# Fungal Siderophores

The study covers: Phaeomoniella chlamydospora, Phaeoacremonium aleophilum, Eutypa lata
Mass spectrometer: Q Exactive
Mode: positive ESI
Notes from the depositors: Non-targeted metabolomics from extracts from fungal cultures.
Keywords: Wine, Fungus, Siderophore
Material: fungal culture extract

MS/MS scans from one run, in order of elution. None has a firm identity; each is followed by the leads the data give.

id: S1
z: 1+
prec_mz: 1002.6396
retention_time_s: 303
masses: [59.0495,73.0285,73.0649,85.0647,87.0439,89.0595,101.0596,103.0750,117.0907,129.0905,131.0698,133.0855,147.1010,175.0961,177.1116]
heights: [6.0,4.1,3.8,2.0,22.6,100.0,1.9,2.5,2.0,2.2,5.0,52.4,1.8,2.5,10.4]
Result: Small ions: 133.0855 C6H13O3+, 89.0595 C4H9O2+, 87.0439 C4H7O2+, 59.0495 C3H7O+.

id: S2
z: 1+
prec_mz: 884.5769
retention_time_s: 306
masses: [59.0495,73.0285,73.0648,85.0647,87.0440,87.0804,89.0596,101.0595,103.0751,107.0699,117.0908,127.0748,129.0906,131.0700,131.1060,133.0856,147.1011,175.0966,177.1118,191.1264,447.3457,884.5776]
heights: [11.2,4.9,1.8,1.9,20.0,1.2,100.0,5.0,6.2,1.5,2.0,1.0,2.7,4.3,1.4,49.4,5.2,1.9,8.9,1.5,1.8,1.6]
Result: Small ions: 147.1011 C7H15O3+, 133.0856 C6H13O3+, 103.0751 C5H11O2+, 89.0596 C4H9O2+, 87.0440 C4H7O2+, 59.0495 C3H7O+.

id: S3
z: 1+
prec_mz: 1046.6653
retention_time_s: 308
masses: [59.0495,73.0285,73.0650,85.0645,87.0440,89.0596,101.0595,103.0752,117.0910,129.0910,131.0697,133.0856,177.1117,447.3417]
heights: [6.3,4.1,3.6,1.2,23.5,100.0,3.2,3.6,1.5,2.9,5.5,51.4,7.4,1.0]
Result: Small ions: 133.0856 C6H13O3+, 131.0697 C6H11O3+, 89.0596 C4H9O2+, 87.0440 C4H7O2+, 59.0495 C3H7O+.

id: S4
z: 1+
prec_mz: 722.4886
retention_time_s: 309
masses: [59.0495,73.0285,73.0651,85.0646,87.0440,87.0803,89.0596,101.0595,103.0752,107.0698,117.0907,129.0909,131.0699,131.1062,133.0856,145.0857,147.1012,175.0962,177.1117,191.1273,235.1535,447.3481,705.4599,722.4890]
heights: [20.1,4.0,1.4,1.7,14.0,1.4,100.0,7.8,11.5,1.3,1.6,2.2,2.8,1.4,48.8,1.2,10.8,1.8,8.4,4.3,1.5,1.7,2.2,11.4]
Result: Small ions: 147.1012 C7H15O3+, 133.0856 C6H13O3+, 103.0752 C5H11O2+, 101.0595 C5H9O2+, 89.0596 C4H9O2+, 87.0440 C4H7O2+, 59.0495 C3H7O+.

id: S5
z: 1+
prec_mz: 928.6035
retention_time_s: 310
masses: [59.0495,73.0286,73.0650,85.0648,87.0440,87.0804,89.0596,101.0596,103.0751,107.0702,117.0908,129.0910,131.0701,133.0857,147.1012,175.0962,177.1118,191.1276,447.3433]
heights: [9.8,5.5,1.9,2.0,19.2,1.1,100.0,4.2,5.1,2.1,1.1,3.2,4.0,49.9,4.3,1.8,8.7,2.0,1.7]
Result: Small ions: 133.0857 C6H13O3+, 103.0751 C5H11O2+, 89.0596 C4H9O2+, 87.0440 C4H7O2+, 73.0286 C3H5O2+, 59.0495 C3H7O+.

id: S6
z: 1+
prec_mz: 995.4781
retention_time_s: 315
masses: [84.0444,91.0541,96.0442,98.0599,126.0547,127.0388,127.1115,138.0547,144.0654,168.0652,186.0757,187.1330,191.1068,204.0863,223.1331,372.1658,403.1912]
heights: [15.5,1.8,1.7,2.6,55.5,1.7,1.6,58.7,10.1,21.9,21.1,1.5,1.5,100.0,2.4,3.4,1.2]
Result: Small ions: 168.0652 C8H10NO3+, 144.0654 C6H10NO3+, 138.0547 C7H8NO2+, 126.0547 C6H8NO2+, 84.0444 C4H6NO+.

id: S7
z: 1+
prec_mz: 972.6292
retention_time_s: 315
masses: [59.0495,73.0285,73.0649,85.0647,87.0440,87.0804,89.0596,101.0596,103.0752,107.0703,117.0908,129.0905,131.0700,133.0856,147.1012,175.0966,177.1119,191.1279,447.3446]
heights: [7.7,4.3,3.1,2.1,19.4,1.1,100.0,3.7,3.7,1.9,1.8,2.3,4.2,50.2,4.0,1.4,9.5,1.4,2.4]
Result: Tentative composition C44H94NO21+. Confidence 0.58.
Peak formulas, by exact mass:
- 59.0495: C3H7O+
- 73.0285: C3H5O2+
- 87.0440: C4H7O2+
- 89.0596: C4H9O2+
- 131.0700: C6H11O3+
- 133.0856: C6H13O3+
- 177.1119: C8H17O4+

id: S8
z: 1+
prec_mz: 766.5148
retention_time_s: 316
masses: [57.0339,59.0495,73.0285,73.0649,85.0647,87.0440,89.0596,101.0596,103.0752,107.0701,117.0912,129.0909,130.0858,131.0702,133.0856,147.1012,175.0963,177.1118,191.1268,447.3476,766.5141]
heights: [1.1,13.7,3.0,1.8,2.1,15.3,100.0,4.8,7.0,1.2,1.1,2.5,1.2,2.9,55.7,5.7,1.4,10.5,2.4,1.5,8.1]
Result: C35H76NO16+; most likely C35H72O16 as [M+NH4]+. No structure assigned. Confidence 0.87.
Peak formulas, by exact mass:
- 59.0495: C3H7O+
- 87.0440: C4H7O2+
- 89.0596: C4H9O2+
- 101.0596: C5H9O2+
- 103.0752: C5H11O2+
- 133.0856: C6H13O3+
- 147.1012: C7H15O3+
- 177.1118: C8H17O4+
- 766.5141: C35H76NO16+ precursor

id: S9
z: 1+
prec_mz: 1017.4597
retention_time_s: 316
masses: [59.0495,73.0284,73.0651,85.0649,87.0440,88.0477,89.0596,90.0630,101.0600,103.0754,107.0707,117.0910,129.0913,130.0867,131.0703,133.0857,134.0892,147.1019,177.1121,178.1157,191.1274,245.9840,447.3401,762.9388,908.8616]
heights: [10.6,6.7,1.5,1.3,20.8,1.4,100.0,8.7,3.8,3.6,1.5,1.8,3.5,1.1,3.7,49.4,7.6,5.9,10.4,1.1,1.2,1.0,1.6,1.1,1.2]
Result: Small ions: 133.0857 C6H13O3+, 89.0596 C4H9O2+, 87.0440 C4H7O2+, 73.0284 C3H5O2+, 59.0495 C3H7O+.

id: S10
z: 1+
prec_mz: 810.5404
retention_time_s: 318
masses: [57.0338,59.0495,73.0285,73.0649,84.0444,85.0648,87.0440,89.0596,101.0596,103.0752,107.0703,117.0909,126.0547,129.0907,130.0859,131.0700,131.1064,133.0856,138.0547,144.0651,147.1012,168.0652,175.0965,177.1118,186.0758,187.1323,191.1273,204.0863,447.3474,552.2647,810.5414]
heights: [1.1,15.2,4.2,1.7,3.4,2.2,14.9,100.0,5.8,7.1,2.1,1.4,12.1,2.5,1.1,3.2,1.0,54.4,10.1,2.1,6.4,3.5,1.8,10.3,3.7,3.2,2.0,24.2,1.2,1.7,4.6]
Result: Small ions: 147.1012 C7H15O3+, 138.0547 C7H8NO2+, 133.0856 C6H13O3+, 126.0547 C6H8NO2+, 103.0752 C5H11O2+, 101.0596 C5H9O2+, 89.0596 C4H9O2+, 87.0440 C4H7O2+, 59.0495 C3H7O+.

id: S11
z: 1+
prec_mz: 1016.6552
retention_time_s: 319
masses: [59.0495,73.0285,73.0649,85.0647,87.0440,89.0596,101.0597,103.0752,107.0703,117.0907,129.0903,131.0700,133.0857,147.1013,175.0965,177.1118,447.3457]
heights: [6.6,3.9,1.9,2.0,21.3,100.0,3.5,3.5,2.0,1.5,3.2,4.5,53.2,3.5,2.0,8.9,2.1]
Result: Small ions: 133.0857 C6H13O3+, 89.0596 C4H9O2+, 87.0440 C4H7O2+, 59.0495 C3H7O+.

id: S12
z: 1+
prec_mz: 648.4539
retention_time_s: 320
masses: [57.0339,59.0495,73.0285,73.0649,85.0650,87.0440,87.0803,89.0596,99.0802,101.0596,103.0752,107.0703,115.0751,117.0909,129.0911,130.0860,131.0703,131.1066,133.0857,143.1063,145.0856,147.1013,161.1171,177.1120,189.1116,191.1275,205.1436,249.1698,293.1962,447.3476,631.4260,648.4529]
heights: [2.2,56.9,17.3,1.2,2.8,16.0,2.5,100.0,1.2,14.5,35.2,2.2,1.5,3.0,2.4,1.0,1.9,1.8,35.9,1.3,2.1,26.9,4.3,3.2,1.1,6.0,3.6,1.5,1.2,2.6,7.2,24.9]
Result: C30H66NO13+; most likely C30H62O13 as [M+NH4]+. No structure assigned. Confidence 0.86.
Peak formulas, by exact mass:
- 59.0495: C3H7O+
- 73.0285: C3H5O2+
- 87.0440: C4H7O2+
- 89.0596: C4H9O2+
- 101.0596: C5H9O2+
- 103.0752: C5H11O2+
- 133.0857: C6H13O3+
- 147.1013: C7H15O3+
- 161.1171: C8H17O3+
- 191.1275: C9H19O4+
- 631.4260: C30H63O13+ (loss of NH3)
- 648.4529: C30H66NO13+ precursor

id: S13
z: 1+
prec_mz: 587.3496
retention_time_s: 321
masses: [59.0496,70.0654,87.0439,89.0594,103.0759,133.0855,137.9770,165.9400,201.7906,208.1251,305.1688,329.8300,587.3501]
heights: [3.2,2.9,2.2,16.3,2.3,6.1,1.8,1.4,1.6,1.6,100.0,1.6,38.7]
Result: Small ions: 133.0855 C6H13O3+, 89.0594 C4H9O2+.

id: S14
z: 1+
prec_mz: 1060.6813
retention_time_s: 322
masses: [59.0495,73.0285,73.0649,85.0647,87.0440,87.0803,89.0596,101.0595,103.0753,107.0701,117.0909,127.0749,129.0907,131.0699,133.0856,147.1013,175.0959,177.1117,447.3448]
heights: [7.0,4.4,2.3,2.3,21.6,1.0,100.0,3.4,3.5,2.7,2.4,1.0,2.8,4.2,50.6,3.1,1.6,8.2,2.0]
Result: C48H102NO23+; most likely C48H98O23 as [M+NH4]+. No structure assigned. Confidence 0.76.
Peak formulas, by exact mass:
- 59.0495: C3H7O+
- 73.0285: C3H5O2+
- 87.0440: C4H7O2+
- 89.0596: C4H9O2+
- 131.0699: C6H11O3+
- 133.0856: C6H13O3+
- 177.1117: C8H17O4+

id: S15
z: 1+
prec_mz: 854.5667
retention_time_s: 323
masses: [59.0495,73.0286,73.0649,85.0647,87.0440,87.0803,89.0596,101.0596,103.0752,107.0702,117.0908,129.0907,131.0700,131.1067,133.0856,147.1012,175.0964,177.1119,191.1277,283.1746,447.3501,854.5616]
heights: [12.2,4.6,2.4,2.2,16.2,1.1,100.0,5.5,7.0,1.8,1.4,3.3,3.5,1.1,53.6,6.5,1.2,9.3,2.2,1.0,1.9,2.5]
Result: Small ions: 147.1012 C7H15O3+, 133.0856 C6H13O3+, 103.0752 C5H11O2+, 101.0596 C5H9O2+, 89.0596 C4H9O2+, 87.0440 C4H7O2+, 59.0495 C3H7O+.

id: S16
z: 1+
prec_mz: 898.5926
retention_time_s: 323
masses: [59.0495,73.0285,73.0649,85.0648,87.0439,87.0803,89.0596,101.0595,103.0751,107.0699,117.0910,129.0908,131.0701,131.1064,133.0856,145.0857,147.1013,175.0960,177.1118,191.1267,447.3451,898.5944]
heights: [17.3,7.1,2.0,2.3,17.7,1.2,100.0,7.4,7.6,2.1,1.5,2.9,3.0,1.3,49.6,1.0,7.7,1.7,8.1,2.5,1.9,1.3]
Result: Small ions: 147.1013 C7H15O3+, 133.0856 C6H13O3+, 103.0751 C5H11O2+, 101.0595 C5H9O2+, 89.0596 C4H9O2+, 87.0439 C4H7O2+, 73.0285 C3H5O2+, 59.0495 C3H7O+.
